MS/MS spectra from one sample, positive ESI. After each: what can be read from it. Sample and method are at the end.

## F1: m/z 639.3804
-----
203.093; 5,
299.137; 5,
305.209; 5,
539.444; 6,
556.482; 7,
559.418; 100 [C29H60NaO8+ (loss of SO3)],
560.420; 59,
561.428; 16,
586.159; 6,
594.428; 7
-----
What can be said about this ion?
Best ion formula, uncertain: C29H60NaO11S+. This scan alone may not settle the call. Retention time: 8.2 min.
Chance of each structure for C29H60O11S [M+Na]+: CCCCCCCCCCCCCCCOCCOCCOCCOCCOCCOCCOCCOS(=O)(=O)O (in silico), p=0.13 | none of these, p=0.87

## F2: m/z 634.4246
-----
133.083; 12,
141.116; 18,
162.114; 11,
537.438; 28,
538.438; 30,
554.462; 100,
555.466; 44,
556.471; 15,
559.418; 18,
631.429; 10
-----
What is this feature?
Best ion formula, uncertain: C29H64NO11S+. This scan alone may not settle the call. Retention time: 8.2 min.

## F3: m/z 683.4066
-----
210.116; 4,
559.417; 17 [C29H60NaO8+],
584.508; 4,
598.482; 5,
600.483; 4,
603.442; 100 [C31H64NaO9+ (loss of SO3)],
604.448; 37,
605.456; 9,
606.460; 4,
681.479; 6
-----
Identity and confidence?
Best ion formula, uncertain: C31H64NaO12S+. This scan alone may not settle the call. Retention time: 8.2 min.
Chance of each structure for C31H64O12S [M+Na]+: CCCCCCCCCCCCCCCOCCOCCOCCOCCOCCOCCOCCOCCOS(=O)(=O)O (in silico), p=0.13 | none of these, p=0.87

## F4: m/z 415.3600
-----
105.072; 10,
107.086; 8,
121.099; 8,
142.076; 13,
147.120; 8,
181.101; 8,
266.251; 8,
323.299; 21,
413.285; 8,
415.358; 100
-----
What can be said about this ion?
Best ion formula, uncertain: C28H47O2+. This scan alone may not settle the call. Retention time: 8.4 min.

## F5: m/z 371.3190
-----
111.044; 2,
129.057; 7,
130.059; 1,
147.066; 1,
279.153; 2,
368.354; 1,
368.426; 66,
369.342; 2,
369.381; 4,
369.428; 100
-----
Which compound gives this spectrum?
Composition C22H43O4+; not identified further. Some main peaks are unassigned, so the spectrum may be mixed. Retention time: 8.4 min.

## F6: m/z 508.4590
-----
107.090; 5,
117.090; 4,
133.087; 11,
177.110; 8,
221.139; 6,
239.152; 17,
385.368; 5,
491.431; 100 [C28H59O6+ (loss of NH3)],
492.433; 32,
508.452; 9 [C28H62NO6+ precursor]
-----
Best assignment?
C28H62NO6+; most likely C28H58O6 as [M+NH4]+. No structure assigned. Class: Organooxygen compounds. This scan alone may not settle the call. Retention time: 8.6 min.
Chance of each structure for C28H58O6 [M+NH4]+: 2-[2-[2-[2-(2-octadecoxyethoxy)ethoxy]ethoxy]ethoxy]ethanol, CCCCCCCCCCCCCCCCCCOCCOCCOCCOCCOCCO, p=0.36 | none of these, p=0.64

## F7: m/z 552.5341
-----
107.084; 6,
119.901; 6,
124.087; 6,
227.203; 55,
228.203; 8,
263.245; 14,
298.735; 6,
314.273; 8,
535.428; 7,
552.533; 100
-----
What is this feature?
Best ion formula, uncertain: C35H70NO3+. Retention time: 8.7 min.

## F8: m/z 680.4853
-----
199.171; 14,
251.047; 11,
327.077; 34,
383.142; 34 [C22H24O4P+],
384.144; 14,
439.205; 28 [C26H32O4P+],
495.266; 15 [C30H40O4P+],
663.453; 100 [C42H64O4P+ (loss of NH3)],
664.456; 34,
665.456; 16
-----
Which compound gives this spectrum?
Likely Tris(2,4-di-tert-butylphenyl)phosphate, CC(C)(C)c1ccc(OP(=O)(Oc2ccc(C(C)(C)C)cc2C(C)(C)C)Oc2ccc(C(C)(C)C)cc2C(C)(C)C)c(C(C)(C)C)c1 (C42H63O4P, [M+NH4]+). Retention time: 8.8 min.
Chance of each structure for C42H63O4P [M+NH4]+: Tris(2,4-di-tert-butylphenyl)phosphate, CC(C)(C)c1ccc(OP(=O)(Oc2ccc(C(C)(C)C)cc2C(C)(C)C)Oc2ccc(C(C)(C)C)cc2C(C)(C)C)c(C(C)(C)C)c1, p=0.82 | none of these, p=0.18

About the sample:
Organism or sample type: Homo sapiens
MS platform: maXis
Run details: material: skin swab
Data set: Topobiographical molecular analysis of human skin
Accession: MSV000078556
